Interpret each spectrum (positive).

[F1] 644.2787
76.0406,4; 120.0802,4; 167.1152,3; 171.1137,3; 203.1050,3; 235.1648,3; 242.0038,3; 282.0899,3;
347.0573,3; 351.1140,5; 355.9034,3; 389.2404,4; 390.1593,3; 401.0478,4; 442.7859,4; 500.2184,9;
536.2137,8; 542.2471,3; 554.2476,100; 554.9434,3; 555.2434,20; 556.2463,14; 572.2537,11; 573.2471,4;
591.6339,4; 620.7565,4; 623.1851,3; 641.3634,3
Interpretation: Formula candidates: C36H42N3O6S+ 0.08. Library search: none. RT 6.0 min.

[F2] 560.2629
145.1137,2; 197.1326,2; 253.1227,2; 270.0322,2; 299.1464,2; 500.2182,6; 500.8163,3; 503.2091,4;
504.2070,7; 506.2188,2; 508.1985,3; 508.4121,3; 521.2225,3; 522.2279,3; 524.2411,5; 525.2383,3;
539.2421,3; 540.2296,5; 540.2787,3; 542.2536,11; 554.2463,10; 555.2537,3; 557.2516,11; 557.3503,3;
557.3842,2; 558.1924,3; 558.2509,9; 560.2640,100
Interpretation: Precursor loses H2O to 542.2536, 2 H2O to 524.2411. Formula: undetermined. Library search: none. RT 6.0 min.

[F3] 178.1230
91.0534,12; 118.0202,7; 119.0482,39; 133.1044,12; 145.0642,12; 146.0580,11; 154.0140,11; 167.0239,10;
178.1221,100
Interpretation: Best ion formula, uncertain: C11H16NO+. RT 6.0 min.

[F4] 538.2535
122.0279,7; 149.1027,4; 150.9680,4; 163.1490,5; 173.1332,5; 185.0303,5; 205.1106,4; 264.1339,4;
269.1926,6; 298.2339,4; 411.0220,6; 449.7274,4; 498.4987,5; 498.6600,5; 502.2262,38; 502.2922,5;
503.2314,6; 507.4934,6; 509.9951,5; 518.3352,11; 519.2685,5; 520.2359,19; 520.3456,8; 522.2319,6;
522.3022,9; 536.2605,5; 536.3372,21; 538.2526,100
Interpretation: Formula: undetermined. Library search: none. RT 6.6 min.

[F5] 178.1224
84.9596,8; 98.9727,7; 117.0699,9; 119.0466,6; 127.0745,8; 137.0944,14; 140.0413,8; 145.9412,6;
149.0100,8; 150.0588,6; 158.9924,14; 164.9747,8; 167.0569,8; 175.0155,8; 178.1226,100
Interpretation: Best ion formula, uncertain: C11H16NO+. RT 6.0 min.

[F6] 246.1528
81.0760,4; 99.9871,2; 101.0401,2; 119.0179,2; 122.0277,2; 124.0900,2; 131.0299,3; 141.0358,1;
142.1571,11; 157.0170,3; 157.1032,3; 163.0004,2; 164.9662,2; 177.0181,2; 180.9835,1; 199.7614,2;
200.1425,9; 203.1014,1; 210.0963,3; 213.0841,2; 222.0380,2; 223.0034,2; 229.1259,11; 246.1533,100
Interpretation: Composition C12H24NO2S+; not identified further. This scan alone may not settle the call. RT 6.1 min.

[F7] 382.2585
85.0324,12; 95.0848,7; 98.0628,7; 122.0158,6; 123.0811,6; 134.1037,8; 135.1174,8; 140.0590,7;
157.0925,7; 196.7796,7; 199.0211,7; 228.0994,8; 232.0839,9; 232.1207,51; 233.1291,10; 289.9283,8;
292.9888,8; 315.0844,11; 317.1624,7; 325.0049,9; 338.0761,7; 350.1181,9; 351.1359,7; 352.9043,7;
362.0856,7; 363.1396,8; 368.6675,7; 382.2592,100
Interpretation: Best ion formula, uncertain: C21H36NO5+. This scan alone may not settle the call. RT 6.5 min.

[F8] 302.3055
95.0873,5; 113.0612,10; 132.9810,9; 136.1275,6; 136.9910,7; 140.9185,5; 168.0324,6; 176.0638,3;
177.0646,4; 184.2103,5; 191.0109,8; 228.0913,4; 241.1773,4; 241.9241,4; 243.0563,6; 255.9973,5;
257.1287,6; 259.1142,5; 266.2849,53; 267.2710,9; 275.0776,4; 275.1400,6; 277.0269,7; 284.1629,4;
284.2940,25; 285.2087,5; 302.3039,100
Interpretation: Composition C18H40NO2+; not identified further. RT 6.6 min.

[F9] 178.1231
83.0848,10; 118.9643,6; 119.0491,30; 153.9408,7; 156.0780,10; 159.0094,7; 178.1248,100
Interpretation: Precursor loses C3H9N to 119.0491. Formula: undetermined. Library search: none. RT 6.5 min.

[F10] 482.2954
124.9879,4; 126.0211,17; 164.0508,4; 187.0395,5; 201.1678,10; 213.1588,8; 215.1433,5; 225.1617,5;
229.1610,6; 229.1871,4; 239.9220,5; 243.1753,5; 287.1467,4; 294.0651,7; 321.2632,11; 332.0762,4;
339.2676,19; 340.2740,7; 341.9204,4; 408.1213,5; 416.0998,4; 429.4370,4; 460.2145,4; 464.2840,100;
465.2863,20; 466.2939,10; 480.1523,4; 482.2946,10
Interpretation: Precursor loses H2O to 464.2840. Formula: undetermined. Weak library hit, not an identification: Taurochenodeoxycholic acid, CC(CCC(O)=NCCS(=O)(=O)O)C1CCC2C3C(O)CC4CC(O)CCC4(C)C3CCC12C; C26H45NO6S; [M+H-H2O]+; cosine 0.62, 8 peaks. RT 6.1 min.

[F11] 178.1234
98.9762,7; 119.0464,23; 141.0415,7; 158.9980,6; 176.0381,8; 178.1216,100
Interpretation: Composition C11H16NO+; not identified further. This scan alone may not settle the call. RT 6.6 min.

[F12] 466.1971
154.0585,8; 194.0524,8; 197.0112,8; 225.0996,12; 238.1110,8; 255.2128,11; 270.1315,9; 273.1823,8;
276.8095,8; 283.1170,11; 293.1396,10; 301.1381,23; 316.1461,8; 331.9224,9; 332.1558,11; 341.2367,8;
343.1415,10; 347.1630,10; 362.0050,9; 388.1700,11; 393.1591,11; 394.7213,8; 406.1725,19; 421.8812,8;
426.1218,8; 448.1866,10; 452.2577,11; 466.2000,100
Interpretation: Best ion formula, uncertain: C25H28N3O6+. RT 6.2 min.

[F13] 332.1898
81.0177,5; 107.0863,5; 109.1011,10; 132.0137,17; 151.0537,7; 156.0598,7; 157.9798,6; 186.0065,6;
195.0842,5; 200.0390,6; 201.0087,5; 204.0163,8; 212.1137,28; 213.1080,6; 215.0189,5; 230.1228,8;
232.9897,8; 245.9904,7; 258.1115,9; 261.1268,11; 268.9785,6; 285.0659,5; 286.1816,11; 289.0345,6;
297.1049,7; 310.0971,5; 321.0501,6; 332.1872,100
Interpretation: Formula: undetermined. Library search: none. RT 6.3 min.

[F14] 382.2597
79.0520,2; 80.9470,2; 85.0242,1; 91.0566,2; 94.9035,2; 95.0876,1; 119.0856,2 "C9H11+"; 120.0931,2;
121.1011,3 "C9H13+"; 134.9956,1; 135.1143,4; 144.0990,3; 156.0018,2; 161.1317,3 "C12H17+"; 179.1472,3; 232.1190,34 "C10H18NO5+ (C11H18 lost)";
233.1211,3; 245.0597,1; 248.9564,2; 265.1472,2; 273.1385,1; 281.9923,1; 302.9659,2; 308.0516,2;
361.1220,1; 379.2242,1; 380.2179,1; 382.2582,100 "C21H36NO5+ (precursor)"
Interpretation: Best ion formula, uncertain: C21H36NO5+. This scan alone may not settle the call. Confidence 0.76. RT 6.4 min.

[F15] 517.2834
119.0863,5 "C9H11+"; 133.1025,2; 145.1044,3; 151.0821,2; 157.1028,6; 159.1207,4; 161.1359,2; 171.1180,4;
185.1300,6; 213.1661,7; 227.1430,6 "C16H19O+"; 227.1813,7; 228.1481,2; 229.1625,4; 248.9741,2; 254.2045,3;
309.2618,3; 353.1379,3; 355.1521,4; 462.2662,4; 463.2520,100 "C26H39O5S+ (3 H2O lost)"; 464.2583,21; 465.2588,3; 466.2560,3;
481.2607,51 "C26H41O6S+ (2 H2O lost)"; 482.2661,13; 499.2769,4; 517.2769,5
Interpretation: Tentatively CC(CCC(=O)OCCS(=O)(=O)O)C1CCC2C3C(O)CC4CC(O)CCC4(C)C3CC(O)C12C or a related isomer (C26H44O8S, [M+H]+). Likely class: Steroids and steroid derivatives. Confidence 0.51. RT 6.4 min.
Possible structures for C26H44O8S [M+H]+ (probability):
CC(CCC(=O)OCCS(=O)(=O)O)C1CCC2C3C(O)CC4CC(O)CCC4(C)C3CC(O)C12C (0.46)
not listed (0.54)

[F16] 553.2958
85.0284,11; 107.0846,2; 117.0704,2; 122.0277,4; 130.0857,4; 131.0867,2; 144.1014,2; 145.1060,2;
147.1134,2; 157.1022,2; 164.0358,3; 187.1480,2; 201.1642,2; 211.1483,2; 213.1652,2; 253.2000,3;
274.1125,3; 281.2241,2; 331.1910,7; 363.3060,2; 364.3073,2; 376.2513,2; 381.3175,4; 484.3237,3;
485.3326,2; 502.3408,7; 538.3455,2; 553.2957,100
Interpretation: Formula: undetermined. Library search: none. RT 6.5 min.

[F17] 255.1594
74.9300,7; 119.0835,11; 126.1026,13; 135.0703,7; 139.1141,10; 140.0764,7; 149.1323,24 "C11H17+ (C3H6O4 lost)"; 149.9916,6;
150.0517,5; 150.8322,6; 151.1477,10 "C11H19+ (C3H4O4 lost)"; 163.1349,9; 169.0304,8; 175.1527,11; 184.1682,7; 191.9720,17;
195.1375,100 "C12H19O2+ (C2H4O2 lost)"; 196.9674,10; 212.9677,5; 235.0082,6; 237.1522,10; 239.1559,28; 243.0863,8; 244.1061,8;
255.1584,58 "C14H23O4+ (precursor)"
Interpretation: Best ion formula, uncertain: C14H23O4+. Confidence 0.59. RT 6.6 min.

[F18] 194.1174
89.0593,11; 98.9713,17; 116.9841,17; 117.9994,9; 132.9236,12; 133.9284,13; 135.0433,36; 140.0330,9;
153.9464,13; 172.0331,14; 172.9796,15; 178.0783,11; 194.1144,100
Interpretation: Precursor loses C3H9N to 135.0433. Formula: undetermined. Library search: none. RT 6.1 min.

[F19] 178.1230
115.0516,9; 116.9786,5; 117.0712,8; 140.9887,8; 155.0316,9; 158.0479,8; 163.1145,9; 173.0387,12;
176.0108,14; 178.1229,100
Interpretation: Best ion formula, uncertain: C11H16NO+. This scan alone may not settle the call. RT 6.6 min.

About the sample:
MS platform: maXis
Run details: run type: pooled QC
Title: CalTech murine model autism study
Keywords: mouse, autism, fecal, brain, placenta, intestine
